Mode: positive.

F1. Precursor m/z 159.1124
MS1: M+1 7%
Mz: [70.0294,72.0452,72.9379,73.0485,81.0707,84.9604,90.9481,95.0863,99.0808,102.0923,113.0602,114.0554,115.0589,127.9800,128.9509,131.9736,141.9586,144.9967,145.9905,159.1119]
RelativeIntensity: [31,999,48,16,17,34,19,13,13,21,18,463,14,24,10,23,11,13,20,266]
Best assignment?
[M+H]+ of C7H14N2O2; best candidate, uncertain: N,N-dimethylmorpholine-4-carboxamide, CN(C)C(=O)N1CCOCC1. Confidence 0.55. tR 8.4 min. Energy setting: 30.
Peaks:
159.1119 = precursor
114.0554 = C5H8NO2+ (loss of C2H7N)
72.0452 = C3H6NO+ (loss of C4H9NO)
Structure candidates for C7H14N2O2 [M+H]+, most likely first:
N,N-dimethylmorpholine-4-carboxamide, CN(C)C(=O)N1CCOCC1 (55%)
not listed (45%)

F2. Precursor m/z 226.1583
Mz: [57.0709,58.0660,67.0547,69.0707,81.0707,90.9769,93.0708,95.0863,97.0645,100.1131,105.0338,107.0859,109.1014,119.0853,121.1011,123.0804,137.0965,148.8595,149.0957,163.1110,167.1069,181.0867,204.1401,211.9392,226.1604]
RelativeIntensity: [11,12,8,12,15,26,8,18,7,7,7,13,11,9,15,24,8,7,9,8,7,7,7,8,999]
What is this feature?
Best ion formula, uncertain: C16H20N+. Confidence 0.51. tR 8.3 min. Energy setting: 30.
Peaks:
226.1604 = precursor
121.1011 = C9H13+
119.0853 = C9H11+
109.1014 = C8H13+
107.0859 = C8H11+
100.1131 = C6H14N+
95.0863 = C7H11+
93.0708 = C7H9+
81.0707 = C6H9+
69.0707 = C5H9+
67.0547 = C5H7+
58.0660 = C3H8N+
57.0709 = C4H9+

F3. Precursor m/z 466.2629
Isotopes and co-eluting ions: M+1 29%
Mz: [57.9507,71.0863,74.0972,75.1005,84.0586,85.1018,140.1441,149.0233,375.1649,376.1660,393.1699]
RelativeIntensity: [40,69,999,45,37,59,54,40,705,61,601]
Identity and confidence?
Small ions: 140.1441 C9H18N+, 85.1018 C6H13+, 74.0972 C4H12N+, 71.0863 C5H11+. No formula scored well. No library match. tR 8.4 min. Energy setting: 30.

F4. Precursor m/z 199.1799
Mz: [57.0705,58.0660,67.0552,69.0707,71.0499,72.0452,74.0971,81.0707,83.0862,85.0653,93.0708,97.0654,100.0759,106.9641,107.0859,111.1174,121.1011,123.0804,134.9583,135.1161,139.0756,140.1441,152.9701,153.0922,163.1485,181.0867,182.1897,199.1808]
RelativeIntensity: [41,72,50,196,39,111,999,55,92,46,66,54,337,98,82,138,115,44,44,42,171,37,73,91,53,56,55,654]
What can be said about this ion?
Best ion formula, uncertain: C11H23N2O+. Confidence 0.58. tR 8.4 min. Energy setting: 30.
Peaks:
199.1808 = precursor
121.1011 = C9H13+ (loss of C2H10N2O)
111.1174 = C8H15+ (loss of C3H8N2O)
107.0859 = C8H11+ (loss of C3H12N2O)
100.0759 = C5H10NO+ (loss of C6H13N)
97.0654 = C6H9O+
93.0708 = C7H9+
85.0653 = C5H9O+
83.0862 = C6H11+
81.0707 = C6H9+
74.0971 = C4H12N+
72.0452 = C3H6NO+
69.0707 = C5H9+
67.0552 = C5H7+
58.0660 = C3H8N+
57.0705 = C4H9+
Structure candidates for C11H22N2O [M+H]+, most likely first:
3-cyclohexyl-1,1-diethylurea, CCN(CC)C(=O)NC1CCCCC1 (13%)
not listed (87%)

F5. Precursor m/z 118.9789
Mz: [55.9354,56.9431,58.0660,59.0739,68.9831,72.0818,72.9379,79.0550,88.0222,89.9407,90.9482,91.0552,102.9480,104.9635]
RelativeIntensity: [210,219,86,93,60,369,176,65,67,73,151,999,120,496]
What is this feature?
Likely inorganic or metal-containing ion. A better scan would help confirm this. Confidence 0.78. tR 8.4 min. Energy setting: 30.

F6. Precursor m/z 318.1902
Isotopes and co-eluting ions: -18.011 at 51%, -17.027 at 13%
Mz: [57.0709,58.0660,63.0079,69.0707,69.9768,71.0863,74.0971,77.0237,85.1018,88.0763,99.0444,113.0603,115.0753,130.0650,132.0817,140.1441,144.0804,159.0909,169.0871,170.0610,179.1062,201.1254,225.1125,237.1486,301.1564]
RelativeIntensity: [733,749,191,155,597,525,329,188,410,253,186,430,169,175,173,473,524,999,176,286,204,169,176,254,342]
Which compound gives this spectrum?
Best ion formula, uncertain: C15H28NO6+. A better scan would help confirm this. Confidence 0.77. tR 8.4 min. Energy setting: 30.
Peaks:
237.1486 = C14H21O3+ (loss of CH7NO3)
225.1125 = C12H17O4+ (loss of C3H11NO2)
170.0610 = C11H8NO+
169.0871 = C9H13O3+
144.0804 = C10H10N+
140.1441 = C9H18N+
132.0817 = C9H10N+
130.0650 = C9H8N+
115.0753 = C6H11O2+
113.0603 = C6H9O2+
99.0444 = C5H7O2+
88.0763 = C4H10NO+
85.1018 = C6H13+
77.0237 = C2H5O3+
74.0971 = C4H12N+
71.0863 = C5H11+
69.0707 = C5H9+
63.0079 = CH3O3+
58.0660 = C3H8N+
57.0709 = C4H9+

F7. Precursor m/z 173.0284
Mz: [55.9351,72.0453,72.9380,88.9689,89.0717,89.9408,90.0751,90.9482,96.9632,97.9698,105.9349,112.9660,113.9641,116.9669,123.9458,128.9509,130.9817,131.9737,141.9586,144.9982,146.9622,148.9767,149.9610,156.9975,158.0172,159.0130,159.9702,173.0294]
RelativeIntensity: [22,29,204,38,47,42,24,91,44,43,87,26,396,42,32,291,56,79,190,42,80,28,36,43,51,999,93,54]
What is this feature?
Likely inorganic or metal-containing ion. Confidence 0.80. tR 8.5 min. Energy setting: 30.

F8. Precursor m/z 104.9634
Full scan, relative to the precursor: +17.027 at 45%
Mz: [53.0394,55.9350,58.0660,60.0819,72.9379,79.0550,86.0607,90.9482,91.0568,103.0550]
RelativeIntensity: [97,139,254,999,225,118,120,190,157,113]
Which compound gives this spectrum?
Probably not a sample metabolite as such: iron adduct ion, FeCH5O2+. Confidence 0.97. tR 8.4 min. Energy setting: 30.

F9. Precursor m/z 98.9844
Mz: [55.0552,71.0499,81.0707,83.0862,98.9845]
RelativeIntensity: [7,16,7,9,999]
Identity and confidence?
Best ion formula, uncertain: C2H4KO2+. Possibly formed in the source. tR 8.4 min. Energy setting: 30.

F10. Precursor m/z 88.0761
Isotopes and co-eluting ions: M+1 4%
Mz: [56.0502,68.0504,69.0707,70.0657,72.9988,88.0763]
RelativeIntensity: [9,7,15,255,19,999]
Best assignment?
Ion formula C4H10NO+; adduct and structure open. Confidence 0.92. tR 8.3 min. Energy setting: 30.
Peaks:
88.0763 = precursor
70.0657 = C4H8N+ (loss of H2O)
Structure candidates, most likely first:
Diethanolamine, OCCNCCO as [M+H-H2O]+ (28%)
1,2-dimethylaziridin-2-ol, CN1CC1(C)O as [M+H]+ (5%)
2-(1-Aziridinyl)ethanol, OCCN1CC1 as [M+H]+ (4%)
not listed (63%)

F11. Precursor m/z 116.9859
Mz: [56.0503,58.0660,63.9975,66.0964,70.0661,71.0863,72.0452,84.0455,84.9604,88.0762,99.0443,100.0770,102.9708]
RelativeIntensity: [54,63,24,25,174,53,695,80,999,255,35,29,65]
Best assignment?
Losses from the precursor: CH4O to 84.9604. No formula scored well. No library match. tR 8.3 min. Energy setting: 30.

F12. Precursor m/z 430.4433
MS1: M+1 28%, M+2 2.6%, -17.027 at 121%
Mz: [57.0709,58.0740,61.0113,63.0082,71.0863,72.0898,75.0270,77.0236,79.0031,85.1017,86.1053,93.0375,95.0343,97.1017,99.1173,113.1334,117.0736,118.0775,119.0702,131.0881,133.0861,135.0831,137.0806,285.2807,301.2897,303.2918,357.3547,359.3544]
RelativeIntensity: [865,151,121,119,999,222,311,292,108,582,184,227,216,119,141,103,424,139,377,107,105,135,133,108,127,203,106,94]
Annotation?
Small ions: 133.0861 C6H13O3+, 119.0702 C5H11O3+, 113.1334 C8H17+, 99.1173 C7H15+, 97.1017 C7H13+, 85.1017 C6H13+, 77.0236 C2H5O3+, 71.0863 C5H11+. No formula scored well. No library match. tR 8.4 min. Energy setting: 30.

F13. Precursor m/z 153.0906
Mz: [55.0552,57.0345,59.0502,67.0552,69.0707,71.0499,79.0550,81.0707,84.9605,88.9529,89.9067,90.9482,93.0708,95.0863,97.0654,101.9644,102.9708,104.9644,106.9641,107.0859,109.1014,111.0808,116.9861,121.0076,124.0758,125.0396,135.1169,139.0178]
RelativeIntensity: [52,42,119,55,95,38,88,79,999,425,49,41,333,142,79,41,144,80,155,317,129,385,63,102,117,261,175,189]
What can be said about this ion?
C9H13O2+; most likely C9H12O2 as [M+H]+. No structure assigned. Much of the strong signal is not assigned to this ion. tR 8.4 min. Energy setting: 30.

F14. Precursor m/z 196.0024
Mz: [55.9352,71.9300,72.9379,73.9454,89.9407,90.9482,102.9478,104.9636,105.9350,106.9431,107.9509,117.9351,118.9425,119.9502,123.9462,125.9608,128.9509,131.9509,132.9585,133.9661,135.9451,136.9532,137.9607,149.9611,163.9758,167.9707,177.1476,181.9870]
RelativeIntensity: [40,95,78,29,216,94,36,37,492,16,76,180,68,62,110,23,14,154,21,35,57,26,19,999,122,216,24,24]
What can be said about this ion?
Likely inorganic or metal-containing ion. Confidence 0.80. tR 8.4 min. Energy setting: 30.

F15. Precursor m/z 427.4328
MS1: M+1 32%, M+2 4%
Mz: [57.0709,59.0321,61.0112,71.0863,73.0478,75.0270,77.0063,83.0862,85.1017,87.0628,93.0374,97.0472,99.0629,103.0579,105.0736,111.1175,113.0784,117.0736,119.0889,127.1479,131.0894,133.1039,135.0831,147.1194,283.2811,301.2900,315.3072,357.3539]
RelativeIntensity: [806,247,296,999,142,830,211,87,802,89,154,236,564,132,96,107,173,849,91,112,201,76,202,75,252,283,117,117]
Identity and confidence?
Small ions: 111.1175 C8H15+, 85.1017 C6H13+, 83.0862 C6H11+, 71.0863 C5H11+. No formula scored well. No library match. tR 8.4 min. Energy setting: 30.

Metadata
Sample origin: Homo sapiens
MS platform: Agilent 6545 QTOF
Preparation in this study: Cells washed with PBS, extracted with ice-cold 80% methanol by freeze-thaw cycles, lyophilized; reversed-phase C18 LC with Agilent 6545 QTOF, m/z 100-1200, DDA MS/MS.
Strain: MDA-MB-231
Extract: 80% methanol
Genotype: KDM2B knockdown (shKDM2B)
Material: breast cancer cells
Sample: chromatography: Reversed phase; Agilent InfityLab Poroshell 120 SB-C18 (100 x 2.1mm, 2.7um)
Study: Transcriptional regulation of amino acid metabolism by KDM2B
